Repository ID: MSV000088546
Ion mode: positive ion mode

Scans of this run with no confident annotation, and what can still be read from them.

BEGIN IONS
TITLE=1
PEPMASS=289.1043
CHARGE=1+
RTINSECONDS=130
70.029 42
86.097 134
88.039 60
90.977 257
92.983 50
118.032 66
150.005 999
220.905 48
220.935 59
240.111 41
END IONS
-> Tentative composition C12H21N2O2S2+.
Annotated peaks: 150.005: C4H8NOS2+ loss of C8H13NO; 118.032: C4H8NOS+ loss of C8H13NOS; 88.039: C3H6NO2+; 86.097: C5H12N+; 70.029: C3H4NO+

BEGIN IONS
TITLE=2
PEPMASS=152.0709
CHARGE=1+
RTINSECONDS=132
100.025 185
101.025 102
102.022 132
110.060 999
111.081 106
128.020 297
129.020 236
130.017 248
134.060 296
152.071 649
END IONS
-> [M+H]+ of C8H9NO2: Acetaminophen, CC(=O)Nc1ccc(O)cc1.

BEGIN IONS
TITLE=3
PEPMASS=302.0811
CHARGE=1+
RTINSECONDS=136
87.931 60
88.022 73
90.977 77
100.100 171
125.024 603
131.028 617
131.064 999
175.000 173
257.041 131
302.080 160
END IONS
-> [M+H]+ of C11H15N3O5S, probably CNC(=C[N+](=O)[O-])NCCSCc1ccc(C(=O)O)o1. Class: Furans. A better scan would help confirm this.
Annotated peaks: 302.080: C11H16N3O5S+ (precursor); 131.064: C5H11N2S+ loss of C6H5NO5; 131.028: C4H7N2OS+ loss of C7H9NO4; 125.024: C6H5O3+ (piece *Cc1ccc(C(=O)O)o1); 88.022: C3H6NS+
Chance of each structure for C11H15N3O5S [M+H]+: CNC(=C[N+](=O)[O-])NCCSCc1ccc(C(=O)O)o1 (0.72); something else (0.28)

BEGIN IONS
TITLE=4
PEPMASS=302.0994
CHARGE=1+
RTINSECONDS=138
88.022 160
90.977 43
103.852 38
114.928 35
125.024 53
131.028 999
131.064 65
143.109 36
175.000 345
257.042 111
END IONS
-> Tentative composition C12H20N3O2S2+.
Annotated peaks: 257.042: C10H13N2O2S2+ loss of C2H7N; 175.000: C5H7N2OS2+ loss of C7H13NO; 131.064: C5H11N2S+ loss of C7H9NO2S; 131.028: C4H7N2OS+ loss of C8H13NOS; 88.022: C3H6NS+

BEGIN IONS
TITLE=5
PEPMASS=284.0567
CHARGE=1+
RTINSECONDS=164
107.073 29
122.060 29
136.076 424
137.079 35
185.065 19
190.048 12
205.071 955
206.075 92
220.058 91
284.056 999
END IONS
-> [M+H]+ of C10H12F3NO3S; best candidate, uncertain: Cc1c(OCC(F)(F)F)ccnc1CS(C)(=O)=O. Class: Pyridines and derivatives.
Annotated peaks: 284.056: C10H13F3NO3S+ (precursor); 220.058: C9H9F3NO2+ loss of CH4OS; 205.071: C9H10F3NO+•
Chance of each structure for C10H12F3NO3S [M+H]+: Cc1c(OCC(F)(F)F)ccnc1CS(C)(=O)=O (0.56); Cc1c(OCC(F)(F)F)ccnc1CS(=O)CO (0.08); something else (0.36)

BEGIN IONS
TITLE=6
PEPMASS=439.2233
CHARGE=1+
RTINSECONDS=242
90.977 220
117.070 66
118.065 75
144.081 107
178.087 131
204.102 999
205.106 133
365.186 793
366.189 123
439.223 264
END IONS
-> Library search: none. Candidate ion formulas, none certain: C25H31N2O5+ (49% of fragment height). Low-mass fragments fit 144.081 C10H10N+, 118.065 C8H8N+, 117.070 C9H9+.
